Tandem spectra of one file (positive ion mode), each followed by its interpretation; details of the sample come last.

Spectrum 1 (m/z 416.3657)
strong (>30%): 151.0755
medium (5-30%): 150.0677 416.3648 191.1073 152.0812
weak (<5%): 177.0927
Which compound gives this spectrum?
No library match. Candidate ion formulas, none certain: C24H51NO2P+ (score 0.13, explains 75%). Observed at 10.9 min.

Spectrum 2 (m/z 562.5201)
strong (>30%): 262.2533 [C18H32N+]
medium (5-30%): 263.2571 280.2657 [C18H34NO+] 250.2545 [C17H32N+] 310.3102 [C20H40NO+] 282.2803 [C18H36NO+]
weak (<5%): 544.5048 299.3055 264.2611
What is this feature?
Likely the lipid Cer 36:3;O2 (C36H67NO3, [M+H]+). Confidence 0.77. Observed at 11.1 min.

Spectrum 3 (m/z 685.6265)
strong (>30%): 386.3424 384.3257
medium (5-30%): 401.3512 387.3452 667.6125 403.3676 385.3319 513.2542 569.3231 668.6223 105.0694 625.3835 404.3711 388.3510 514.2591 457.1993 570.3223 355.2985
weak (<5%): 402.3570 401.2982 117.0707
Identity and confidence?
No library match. Candidate ion formulas, none certain: C44H81N2O3+ (score 0.75, explains 47%). If right, neutral C44H80N2O3, [M+H]+. Under C44H81N2O3+: main product ions: 667.6125 C44H79N2O2+, 403.3676 C26H47N2O+, 386.3424 C26H44NO+, 384.3257 C26H42NO+, 355.2985 C20H39N2O3+, 105.0694 C8H9+. Observed at 11.1 min.

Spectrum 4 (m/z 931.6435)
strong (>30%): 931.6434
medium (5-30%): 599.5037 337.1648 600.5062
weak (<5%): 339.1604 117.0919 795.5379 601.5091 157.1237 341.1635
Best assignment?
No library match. No formula scored well. Low-mass fragments fit 157.1237 C9H17O2+, 117.0919 C6H13O2+. Observed at 11.2 min.

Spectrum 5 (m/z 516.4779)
strong (>30%): 121.0650 [C8H9O+] 516.4788 [C34H62NO2+ precursor] 138.0914 [C8H12NO+]
medium (5-30%): 122.0691
weak (<5%): 139.0949
Which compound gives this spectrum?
Tentatively N-[2-(4-hydroxyphenyl)ethyl]hexacosanamide, CCCCCCCCCCCCCCCCCCCCCCCCCC(=O)NCCc1ccc(O)cc1 or a related isomer (C34H61NO2, [M+H]+). Confidence 0.57. Observed at 11.3 min.
Possible structures for C34H61NO2 [M+H]+ (probability): N-[2-(4-hydroxyphenyl)ethyl]hexacosanamide, CCCCCCCCCCCCCCCCCCCCCCCCCC(=O)NCCc1ccc(O)cc1: 57%; something else: 43%

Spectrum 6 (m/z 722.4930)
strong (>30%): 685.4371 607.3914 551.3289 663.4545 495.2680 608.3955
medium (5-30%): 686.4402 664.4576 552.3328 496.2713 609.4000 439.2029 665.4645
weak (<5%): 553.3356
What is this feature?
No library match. No formula scored well. Observed at 11.8 min.

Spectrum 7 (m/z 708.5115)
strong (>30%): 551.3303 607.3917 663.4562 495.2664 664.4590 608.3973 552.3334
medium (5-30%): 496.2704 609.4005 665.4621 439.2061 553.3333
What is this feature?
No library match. Candidate ion formulas, none certain: C37H76NO7P2+ (score 0.24, explains 81%). Losses from the precursor: C2H7N to 663.4562. Observed at 11.8 min.

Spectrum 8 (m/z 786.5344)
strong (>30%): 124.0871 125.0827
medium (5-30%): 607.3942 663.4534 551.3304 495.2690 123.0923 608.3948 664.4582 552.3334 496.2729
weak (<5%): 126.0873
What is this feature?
Tentative composition C42H77NO10P+. A better scan would help confirm this. Observed at 11.8 min.

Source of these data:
Source given for the study: food metagenome
Instrument: maXis
Preparation in this study: Global FoodOmics ethanol extraction; C18 reversed-phase UHPLC; Bruker maXis Impact QTOF, positive polarity data-dependent LC-MS/MS.
Method: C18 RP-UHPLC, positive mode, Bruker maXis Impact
Setting: food
Material: mixed brown rice
Food type: Rice_brown_cooked_fat_not_added_in_cooking
Extract: ethanol
Study: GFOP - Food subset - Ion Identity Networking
